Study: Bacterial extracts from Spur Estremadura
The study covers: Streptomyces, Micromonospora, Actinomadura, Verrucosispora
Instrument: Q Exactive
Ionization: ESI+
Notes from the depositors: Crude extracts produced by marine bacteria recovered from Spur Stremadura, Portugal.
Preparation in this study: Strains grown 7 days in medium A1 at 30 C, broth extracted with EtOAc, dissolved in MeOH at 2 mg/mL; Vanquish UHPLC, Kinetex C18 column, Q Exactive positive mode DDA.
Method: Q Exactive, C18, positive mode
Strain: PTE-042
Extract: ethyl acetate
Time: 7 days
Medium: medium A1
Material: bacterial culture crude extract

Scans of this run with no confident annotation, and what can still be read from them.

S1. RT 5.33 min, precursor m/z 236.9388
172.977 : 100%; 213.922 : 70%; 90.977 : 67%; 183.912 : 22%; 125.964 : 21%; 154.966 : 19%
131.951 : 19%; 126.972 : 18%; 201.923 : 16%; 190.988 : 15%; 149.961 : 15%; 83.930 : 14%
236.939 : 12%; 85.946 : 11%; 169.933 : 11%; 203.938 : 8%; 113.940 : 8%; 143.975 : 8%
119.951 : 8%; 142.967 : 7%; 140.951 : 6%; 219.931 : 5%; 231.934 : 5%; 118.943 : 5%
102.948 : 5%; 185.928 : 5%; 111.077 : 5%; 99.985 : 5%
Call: Reads as inorganic or metal-containing ion. Estimated probability 0.80.

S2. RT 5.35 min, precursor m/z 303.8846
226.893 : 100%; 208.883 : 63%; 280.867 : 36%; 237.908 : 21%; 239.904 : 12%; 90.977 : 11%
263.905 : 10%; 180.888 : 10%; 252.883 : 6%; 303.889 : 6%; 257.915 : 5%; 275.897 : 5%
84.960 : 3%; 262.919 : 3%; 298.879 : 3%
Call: Reads as inorganic or metal-containing ion. Estimated probability 0.80.

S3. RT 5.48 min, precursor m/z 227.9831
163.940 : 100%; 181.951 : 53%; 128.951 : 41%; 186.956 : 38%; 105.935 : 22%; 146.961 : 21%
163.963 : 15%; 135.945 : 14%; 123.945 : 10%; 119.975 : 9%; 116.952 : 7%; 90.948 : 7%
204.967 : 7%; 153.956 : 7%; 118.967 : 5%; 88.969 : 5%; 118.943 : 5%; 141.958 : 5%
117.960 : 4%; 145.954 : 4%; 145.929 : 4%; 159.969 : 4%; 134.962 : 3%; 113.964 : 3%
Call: Reads as inorganic or metal-containing ion. Estimated probability 0.80.

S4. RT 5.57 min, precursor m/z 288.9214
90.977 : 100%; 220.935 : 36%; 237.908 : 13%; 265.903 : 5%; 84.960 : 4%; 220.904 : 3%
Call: Reads as inorganic or metal-containing ion. Estimated probability 0.80.

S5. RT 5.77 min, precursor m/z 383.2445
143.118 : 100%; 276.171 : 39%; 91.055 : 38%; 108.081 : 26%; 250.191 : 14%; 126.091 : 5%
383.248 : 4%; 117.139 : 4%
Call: [M+H]+ of C22H30N4O2, probably 1-benzyl-3-[6-(benzylcarbamoylamino)hexyl]urea, O=C(NCCCCCCNC(=O)NCc1ccccc1)NCc1ccccc1. Class: Benzene and substituted derivatives. Estimated probability 0.74.
Assigned peaks: 383.248 precursor; 276.171 C15H22N3O2+ from *C(=O)NCCCCCCNC(=O)NCc1ccccc1; 250.191 C14H24N3O+ from *NCCCCCCNC(=O)NCc1ccccc1; 143.118 C7H15N2O+; 126.091 C7H12NO+; 108.081 C7H10N+ from *NCc1ccccc1; 91.055 C7H7+ benzyl/tropylium
Structure candidates for C22H30N4O2 [M+H]+, most likely first: 1-benzyl-3-[6-(benzylcarbamoylamino)hexyl]urea, O=C(NCCCCCCNC(=O)NCc1ccccc1)NCc1ccccc1: 0.74; other: 0.26

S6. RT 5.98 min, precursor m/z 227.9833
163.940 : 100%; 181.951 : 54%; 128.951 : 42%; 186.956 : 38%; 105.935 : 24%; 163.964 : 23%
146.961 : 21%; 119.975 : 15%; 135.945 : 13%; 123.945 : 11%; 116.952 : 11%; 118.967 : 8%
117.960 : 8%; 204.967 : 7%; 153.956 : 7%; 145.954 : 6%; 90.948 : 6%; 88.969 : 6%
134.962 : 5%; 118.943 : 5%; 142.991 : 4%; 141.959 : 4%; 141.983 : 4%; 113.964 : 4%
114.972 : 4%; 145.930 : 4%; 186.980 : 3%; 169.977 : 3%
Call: Reads as inorganic or metal-containing ion. Estimated probability 0.80.

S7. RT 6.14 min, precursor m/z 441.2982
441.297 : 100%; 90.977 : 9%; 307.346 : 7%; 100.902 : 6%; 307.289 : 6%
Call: Best ion formula, uncertain: C26H42NaO4+. A better scan would help confirm this.

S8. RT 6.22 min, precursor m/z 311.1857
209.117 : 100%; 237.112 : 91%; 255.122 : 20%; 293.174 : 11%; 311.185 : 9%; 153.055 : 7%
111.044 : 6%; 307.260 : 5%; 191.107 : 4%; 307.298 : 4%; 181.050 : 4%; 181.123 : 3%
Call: Ion C17H27O5+, likely [M+H]+ of C17H26O5; structure open. Estimated probability 0.83.
Assigned peaks: 311.185 precursor; 293.174 C17H25O4+; 255.122 C13H19O5+; 237.112 C13H17O4+; 209.117 C12H17O3+; 191.107 C12H15O2+; 181.050 C9H9O4+; 153.055 C8H9O3+; 111.044 C6H7O2+

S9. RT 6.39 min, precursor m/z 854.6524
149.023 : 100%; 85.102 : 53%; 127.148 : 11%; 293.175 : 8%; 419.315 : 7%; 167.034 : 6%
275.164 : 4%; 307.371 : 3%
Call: Tentatively Diisononyl phthalate, CC(C)CCCCCCOC(=O)c1ccccc1C(=O)OCCCCCCC(C)C or a related isomer (C26H42O4, [2M+NH4]+). Class: Benzene and substituted derivatives. This ion alone may not settle the call. Estimated probability 0.54.
Assigned peaks: 419.315 C26H43O4+; 293.175 C17H25O4+; 275.164 C17H23O3+; 167.034 C8H7O4+; 149.023 C8H5O3+; 127.148 C9H19+; 85.102 C6H13+

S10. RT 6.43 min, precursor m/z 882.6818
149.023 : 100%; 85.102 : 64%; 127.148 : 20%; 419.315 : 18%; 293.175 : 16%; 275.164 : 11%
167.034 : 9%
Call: By mass alone: 127.148 C9H19+, 85.102 C6H13+.

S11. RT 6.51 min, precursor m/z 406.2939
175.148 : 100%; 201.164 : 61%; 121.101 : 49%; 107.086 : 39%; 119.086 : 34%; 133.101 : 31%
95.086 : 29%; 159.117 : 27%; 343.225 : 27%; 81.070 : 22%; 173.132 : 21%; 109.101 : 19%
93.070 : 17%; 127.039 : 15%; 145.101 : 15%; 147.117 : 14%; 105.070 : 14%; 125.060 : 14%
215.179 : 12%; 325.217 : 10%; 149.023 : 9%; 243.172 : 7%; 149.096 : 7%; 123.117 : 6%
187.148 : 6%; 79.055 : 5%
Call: Best ion formula, uncertain: C24H40NO4+. Estimated probability 0.66.
Assigned peaks: 325.217 C22H29O2+; 215.179 C16H23+; 201.164 C15H21+; 187.148 C14H19+; 175.148 C13H19+; 173.132 C13H17+; 159.117 C12H15+; 149.096 C10H13O+; 149.023 C8H5O3+; 147.117 C11H15+; 145.101 C11H13+; 133.101 C10H13+; 127.039 C6H7O3+; 125.060 C7H9O2+; 123.117 C9H15+; 121.101 C9H13+; 119.086 C9H11+; 109.101 C8H13+; 107.086 C8H11+; 105.070 C8H9+; 95.086 C7H11+; 93.070 C7H9+; 81.070 C6H9+; 79.055 C6H7+

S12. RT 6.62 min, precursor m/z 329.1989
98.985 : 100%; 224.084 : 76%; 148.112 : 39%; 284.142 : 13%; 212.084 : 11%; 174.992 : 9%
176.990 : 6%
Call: Losses from the precursor: C2H7N to 284.142. By mass alone: 148.112 C10H14N+.

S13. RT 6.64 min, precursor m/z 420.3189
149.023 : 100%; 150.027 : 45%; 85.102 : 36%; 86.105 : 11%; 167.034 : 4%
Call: Ion C26H43O4+, likely [M+H]+ of C26H42O4; structure open. Class: Benzene and substituted derivatives. The selected precursor is its M+1 isotope peak. Estimated probability 0.86.

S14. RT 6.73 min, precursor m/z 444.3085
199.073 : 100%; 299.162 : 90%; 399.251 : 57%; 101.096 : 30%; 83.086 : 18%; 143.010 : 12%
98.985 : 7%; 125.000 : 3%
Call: Ion C20H47NO7P+, likely [M+NH4]+ of C20H43O7P; structure open. Estimated probability 0.84.
Assigned peaks: 399.251 C18H40O7P+; 299.162 C12H28O6P+; 199.073 C6H16O5P+; 143.010 C2H8O5P+; 101.096 C6H13O+; 98.985 H4O4P+; 83.086 C6H11+
Structure candidates for C20H43O7P [M+NH4]+, most likely first: CCCCCCOCCOP(=O)(OCCOCCCC)OCCOCCCC (in silico): 0.10; other: 0.90

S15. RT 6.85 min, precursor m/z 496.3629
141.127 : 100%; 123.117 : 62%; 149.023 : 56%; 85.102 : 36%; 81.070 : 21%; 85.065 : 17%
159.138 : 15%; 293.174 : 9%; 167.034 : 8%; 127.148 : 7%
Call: Best ion formula, uncertain: C28H50NO6+. Estimated probability 0.72.
Assigned peaks: 293.174 C17H25O4+; 167.034 C8H7O4+; 159.138 C9H19O2+; 149.023 C8H5O3+; 141.127 C9H17O+; 127.148 C9H19+; 123.117 C9H15+; 85.102 C6H13+; 85.065 C5H9O+; 81.070 C6H9+

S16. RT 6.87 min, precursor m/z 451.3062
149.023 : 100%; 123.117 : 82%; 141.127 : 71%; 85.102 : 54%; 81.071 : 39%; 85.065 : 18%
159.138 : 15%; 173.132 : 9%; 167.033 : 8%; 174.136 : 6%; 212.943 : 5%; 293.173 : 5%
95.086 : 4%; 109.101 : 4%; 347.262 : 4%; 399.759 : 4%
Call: Tentative formulas, best first: C26H43O6+ 0.87. If right, neutral C26H42O6, [M+H]+. Under C26H43O6+: fragment formulas: 173.132 C13H17+, 159.138 C9H19O2+, 149.023 C8H5O3+, 141.127 C9H17O+, 123.117 C9H15+, 85.102 C6H13+, 85.065 C5H9O+, 81.071 C6H9+.
